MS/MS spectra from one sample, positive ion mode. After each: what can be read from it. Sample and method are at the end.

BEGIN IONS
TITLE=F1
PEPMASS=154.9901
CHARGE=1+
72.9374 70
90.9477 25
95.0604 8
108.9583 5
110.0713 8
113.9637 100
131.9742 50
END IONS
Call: Reads as inorganic or metal-containing ion. Eluted at 0.6 min.

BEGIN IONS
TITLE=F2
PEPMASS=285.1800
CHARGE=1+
70.0654 41 C4H8N+
72.0811 10 C4H10N+
84.0445 10 C4H6NO+
84.0808 45 C5H10N+
86.0966 43 C5H12N+
98.0600 23 C5H8NO+
105.0700 4 C8H9+
110.0714 21
126.0912 100 C7H12NO+
128.1069 11 C7H14NO+
129.1021 4 C6H13N2O+
130.0860 14 C6H12NO2+
134.0963 10 C9H12N+
141.1023 5 C7H13N2O+
146.0601 11 C9H8NO+
156.0805 6 C11H10N+
185.0921 12 C8H13N2O3+
188.0705 46
238.1554 5
239.1752 22 C13H23N2O2+ loss of CH2O2
267.1387 5
285.1814 70 C14H25N2O4+ (precursor)
END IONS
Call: C14H25N2O4+; most likely C14H24N2O4 as [M+H]+. No structure assigned. Eluted at 0.6 min.
Possible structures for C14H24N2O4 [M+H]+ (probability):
14% CCC(C)C(NC(=O)C1CCCN(C(C)=O)C1)C(=O)O
86% none of these

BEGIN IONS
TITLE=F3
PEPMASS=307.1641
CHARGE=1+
56.0500 2 C3H6N+
58.0656 5 C3H8N+
70.0654 9 C4H8N+
72.0810 7 C4H10N+
84.0808 15 C5H10N+
86.0964 5 C5H12N+
110.0714 5
120.0806 3 C8H10N+
128.0708 3 C6H10NO2+
130.0643 2 C9H8N+
130.0863 2 C6H12NO2+
136.0621 2
137.1076 2 C8H13N2+
144.0480 3
156.0771 2
164.0818 5
175.1188 2
216.1012 2 C13H14NO2+ loss of C3H9NO2
238.0013 4
261.1596 28 C15H21N2O2+ loss of CH2O2
289.1180 2
307.1648 100 C16H23N2O4+ (precursor)
END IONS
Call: Ion formula probably C16H23N2O4+. Eluted at 0.6 min.

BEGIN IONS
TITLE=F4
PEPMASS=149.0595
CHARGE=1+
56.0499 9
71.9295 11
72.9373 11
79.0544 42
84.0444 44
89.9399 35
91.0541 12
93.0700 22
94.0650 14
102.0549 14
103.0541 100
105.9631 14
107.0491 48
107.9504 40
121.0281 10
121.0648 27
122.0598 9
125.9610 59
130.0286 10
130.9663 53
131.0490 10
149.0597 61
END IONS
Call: C9H9O2+; most likely C9H8O2 as [M+H]+. No structure assigned. Eluted at 0.6 min.

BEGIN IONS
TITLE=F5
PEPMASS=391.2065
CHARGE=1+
70.0654 41 C4H8N+
72.0810 14 C4H10N+
81.0335 5 C5H5O+
84.0445 6 C4H6NO+
84.0808 28 C5H10N+
86.0965 35 C5H12N+
110.0713 5
116.0703 7 C5H10NO2+
122.0710 7
129.1021 17 C6H13N2O+
130.0499 7 C5H8NO3+
130.0866 7 C6H12NO2+
173.1290 4 C8H17N2O2+
196.0968 13 C10H14NO3+
214.1070 14 C10H16NO4+
217.1372 6
229.1546 17 C11H21N2O3+
232.1183 5 C10H18NO5+
307.1655 10 C16H23N2O4+ loss of CH8O4
355.1865 100 C17H27N2O6+ loss of 2 H2O
356.1895 6
373.1967 18 C17H29N2O7+ loss of H2O
END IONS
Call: C17H31N2O8+; most likely C17H30N2O8 as [M+H]+. No structure assigned. Eluted at 0.6 min.

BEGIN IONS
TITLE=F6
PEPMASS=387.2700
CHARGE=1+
70.0654 100 C4H8N+
72.0809 27 C4H10N+
84.0443 4 C4H6NO+
84.0809 27 C5H10N+
86.0965 42 C5H12N+
110.0713 5 C5H8N3+
112.0867 6 C5H10N3+
116.0707 7 C5H10NO2+
129.1022 17 C6H13N2O+
130.0863 4 C6H12NO2+
147.1127 6 C6H15N2O2+
169.0973 7 C8H13N2O2+
169.1338 5 C9H17N2O+
175.1187 39 C6H15N4O2+
215.1389 26 C10H19N2O3+
216.1430 4
224.1038 5
274.1873 5 C11H24N5O3+
387.2702 53 C17H35N6O4+ (precursor)
END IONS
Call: Tentatively VIR, CCC(C)C(NC(=O)C(N)C(C)C)C(=O)NC(CCCN=C(N)N)C(=O)O or a related isomer (C17H34N6O4, [M+H]+). Class: Polypeptides. Eluted at 0.6 min.

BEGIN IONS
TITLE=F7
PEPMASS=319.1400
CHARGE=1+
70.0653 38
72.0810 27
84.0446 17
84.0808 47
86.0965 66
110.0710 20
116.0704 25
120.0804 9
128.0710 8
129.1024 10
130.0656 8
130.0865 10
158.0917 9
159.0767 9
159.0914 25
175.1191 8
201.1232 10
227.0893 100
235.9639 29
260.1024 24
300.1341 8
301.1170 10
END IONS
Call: Small ions: 159.0914 C10H11N2+, 159.0767 C6H11N2O3+, 158.0917 C6H12N3O2+, 130.0865 C6H12NO2+, 130.0656 C9H8N+, 129.1024 C6H13N2O+, 128.0710 C6H10NO2+, 120.0804 C8H10N+, 116.0704 C5H10NO2+, 110.0710 C5H8N3+, 86.0965 C5H12N+, 84.0808 C5H10N+, 84.0446 C4H6NO+, 72.0810 C4H10N+, 70.0653 C4H8N+. Commonly read as 159.0914 (tryptophan immonium), 110.0710 (histidine immonium), 86.0965 (leucine or isoleucine immonium), though other structures fit. Formula candidates: C15H19N4O4+ 0.24. Eluted at 0.6 min.

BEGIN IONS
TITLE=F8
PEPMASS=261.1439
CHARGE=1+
70.0654 9 C4H8N+
72.0811 10 C4H10N+
83.0604 10 C4H7N2+
84.0445 33 C4H6NO+
84.0809 53 C5H10N+
86.0965 100 C5H12N+
87.0998 6
95.0603 6 C5H7N2+
102.0549 8 C4H8NO2+
112.0869 5
129.1021 44 C6H13N2O+
130.0500 9 C5H8NO3+
130.0862 40 C6H12NO2+
130.1058 5
132.1018 38 C6H14NO2+
147.1127 46 C6H15N2O2+
148.1163 5
197.1283 31 C10H17N2O2+ loss of CH2O2 + H2O
219.9688 16
242.1515 17
242.1861 5
243.1331 14 C11H19N2O4+ loss of H2O
END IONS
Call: C11H21N2O5+; most likely C11H20N2O5 as [M+H]+. No structure assigned. Class: Carboxylic acids and derivatives. A better scan would help confirm this. Eluted at 0.6 min.
Possible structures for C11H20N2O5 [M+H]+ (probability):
17% Glu-Leu, CC(C)CC(NC(=O)C(N)CCC(=O)O)C(=O)O
9% glutamylisoleucine, CCC(C)C(NC(=O)C(N)CCC(=O)O)C(=O)O
74% none of these

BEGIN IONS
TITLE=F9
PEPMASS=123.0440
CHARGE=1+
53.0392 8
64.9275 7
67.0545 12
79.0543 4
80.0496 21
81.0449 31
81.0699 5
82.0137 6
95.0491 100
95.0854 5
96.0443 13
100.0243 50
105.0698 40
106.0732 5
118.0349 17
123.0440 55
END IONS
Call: C7H7O2+; most likely C7H6O2 as [M+H]+. No structure assigned. Eluted at 0.6 min.

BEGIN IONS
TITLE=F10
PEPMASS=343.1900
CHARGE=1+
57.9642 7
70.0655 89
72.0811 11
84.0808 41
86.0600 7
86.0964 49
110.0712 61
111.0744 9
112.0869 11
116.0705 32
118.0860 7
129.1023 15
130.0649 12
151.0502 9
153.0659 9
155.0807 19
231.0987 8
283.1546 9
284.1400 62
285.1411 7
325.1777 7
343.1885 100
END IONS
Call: Small ions: 153.0659 C7H9N2O2+, 130.0649 C9H8N+, 129.1023 C6H13N2O+, 118.0860 C5H12NO2+, 116.0705 C5H10NO2+, 112.0869 C5H10N3+, 110.0712 C5H8N3+, 86.0964 C5H12N+, 86.0600 C4H8NO+, 84.0808 C5H10N+, 72.0811 C4H10N+, 70.0655 C4H8N+. Commonly read as 110.0712 (histidine immonium), 86.0964 (leucine or isoleucine immonium), 84.0808 (lysine or pipecolate immonium), though other structures fit. Eluted at 0.6 min.

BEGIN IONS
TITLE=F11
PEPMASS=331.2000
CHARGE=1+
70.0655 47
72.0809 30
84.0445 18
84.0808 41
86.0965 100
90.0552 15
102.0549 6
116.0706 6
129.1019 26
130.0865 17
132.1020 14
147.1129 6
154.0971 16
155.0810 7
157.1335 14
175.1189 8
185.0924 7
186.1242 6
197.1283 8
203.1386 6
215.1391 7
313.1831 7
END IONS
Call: Small ions: 157.1335 C8H17N2O+, 154.0971 C7H12N3O+, 147.1129 C6H15N2O2+, 132.1020 C6H14NO2+, 130.0865 C6H12NO2+, 129.1019 C6H13N2O+, 116.0706 C5H10NO2+, 102.0549 C4H8NO2+, 90.0552 C3H8NO2+, 86.0965 C5H12N+, 84.0808 C5H10N+, 84.0445 C4H6NO+, 72.0809 C4H10N+, 70.0655 C4H8N+. Commonly read as 86.0965 (leucine or isoleucine immonium), 84.0808 (lysine or pipecolate immonium), 84.0445 (glutamate or glutamine fragment), though other structures fit. Formula candidates: C19H27N2O3+ 0.15. Eluted at 0.7 min.

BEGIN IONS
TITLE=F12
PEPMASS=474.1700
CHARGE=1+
70.0654 24 C4H8N+
72.0810 21 C4H10N+
84.0809 18 C5H10N+
86.0964 42 C5H12N+
115.0869 5 C5H11N2O+
116.0706 6 C5H10NO2+
121.0482 4
129.1022 17 C6H13N2O+
130.0858 9 C6H12NO2+
132.0446 5 C8H6NO+
147.1126 8 C6H15N2O2+
158.0921 5 C6H12N3O2+
159.1122 4 C7H15N2O2+
173.1292 5 C8H17N2O2+
175.1191 9 C6H15N4O2+
183.1123 8 C9H15N2O2+
200.1398 15 C9H18N3O2+
246.1807 8
259.1170 5 C12H19O6+
345.1303 100 C15H17N6O4+
433.8955 4
454.6751 4
END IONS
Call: Tentatively Folinic acid, Nc1nc(=O)c2c([nH]1)NCC(CNc1ccc(C(=O)NC(CCC(=O)O)C(=O)O)cc1)N2C=O or a related isomer (C20H23N7O7, [M+H]+). Eluted at 0.7 min.
Possible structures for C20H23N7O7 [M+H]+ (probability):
33% Folinic acid, Nc1nc(=O)c2c([nH]1)NCC(CNc1ccc(C(=O)NC(CCC(=O)O)C(=O)O)cc1)N2C=O
12% 10-Formyltetrahydrofolate, Nc1nc2c(c(=O)[nH]1)NC(CN(C=O)c1ccc(C(=O)NC(CCC(=O)O)C(=O)O)cc1)CN2
7% Nc1nc(O)c2c(n1)NC(CNc1ccc(C(=O)NC(CCC(=O)O)C(=O)O)cc1)CN2C=O
5% CN1C(=O)c2nc(N)nc(=O)n2CC1CNc1ccc(C(=O)NC(CCC(=O)O)C(=O)O)cc1
5% Nc1nc2c(c(=O)[nH]1)NC(CNc1ccc(C(=O)NC(CCC(=O)O)C(=O)O)cc1)CN2C=O
38% none of these

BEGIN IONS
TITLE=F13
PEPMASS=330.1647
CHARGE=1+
70.0655 93 C4H8N+
72.0810 43 C4H10N+
84.0443 9 C4H6NO+
84.0809 63 C5H10N+
86.0965 100 C5H12N+
110.0712 22 C5H8N3+
116.0708 10 C5H10NO2+
122.0602 10 C7H8NO+
129.1021 24 C6H13N2O+
130.0862 11 C6H12NO2+
132.1020 7 C6H14NO2+
154.0972 7 C7H12N3O+
155.0811 7 C7H11N2O2+
156.0767 7 C6H10N3O2+
185.0927 20 C8H13N2O3+
185.1637 7
210.1117 7 C11H16NO3+
215.1388 7 C10H19N2O3+
217.1182 10 C9H17N2O4+
221.0748 7
235.1473 7
330.1649 7 C14H24N3O6+ (precursor)
END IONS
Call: Ion formula probably C14H24N3O6+. This ion alone may not settle the call. Eluted at 0.7 min.

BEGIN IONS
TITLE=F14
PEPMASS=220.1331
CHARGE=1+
60.0448 8 C2H6NO+
69.0701 5 C5H9+
72.0447 8 C3H6NO+
72.0810 16 C4H10N+
85.0649 10 C5H9O+
86.0965 8 C5H12N+
90.0550 100 C3H8NO2+
95.0491 4 C6H7O+
98.0236 7 C4H4NO2+
103.0753 6 C5H11O2+
107.0492 14 C7H7O+
116.0342 16
121.0649 15 C8H9O+ loss of C5H9NO
124.0757 14 C7H10NO+ loss of C6H8O
132.1018 7 C6H14NO2+ loss of C7H4
142.0862 7 C7H12NO2+ loss of C6H6
149.0597 42 C9H9O2+ loss of C4H9N
173.1289 4
184.0968 27
202.1076 30
220.1336 39 C13H18NO2+ (precursor)
END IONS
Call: Ion formula probably C13H18NO2+. A better scan would help confirm this. Eluted at 0.7 min.

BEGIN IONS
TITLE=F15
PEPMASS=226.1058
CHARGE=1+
70.0654 34 C4H8N+
84.0445 32 C4H6NO+
84.0809 24 C5H10N+
86.0963 18 C5H12N+
101.0596 6 C5H9O2+
116.0705 42 C5H10NO2+
126.0546 13 C6H8NO2+
126.0889 27 C5H13NNaO+
149.0960 6
152.0705 16 C8H10NO2+ loss of CH7NaO2
155.0704 8 C8H11O3+ loss of CH6NNaO
166.0862 5 C9H12NO2+ loss of H5NaO2
179.0700 10
180.0653 13
181.0970 5
183.0446 9
183.0655 5
207.1132 5
208.0961 9
209.0925 9
209.1288 12
226.1058 100 C9H17NNaO4+ (precursor)
END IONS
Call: Ion formula probably C9H17NNaO4+. Eluted at 0.7 min.
Possible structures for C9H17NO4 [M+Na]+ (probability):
20% 4-(5-hydroxypentylamino)-4-oxobutanoic acid, O=C(O)CCC(=O)NCCCCCO
80% none of these

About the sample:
Organism: Homo sapiens
Instrument: Q Exactive
Preparation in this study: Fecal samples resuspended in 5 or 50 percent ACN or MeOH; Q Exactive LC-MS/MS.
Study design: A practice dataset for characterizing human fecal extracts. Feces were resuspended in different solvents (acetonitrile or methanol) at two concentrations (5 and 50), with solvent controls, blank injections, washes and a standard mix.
Material: feces
Extract: 50% acetonitrile
Study: Fecal characterization test dataset
Accession: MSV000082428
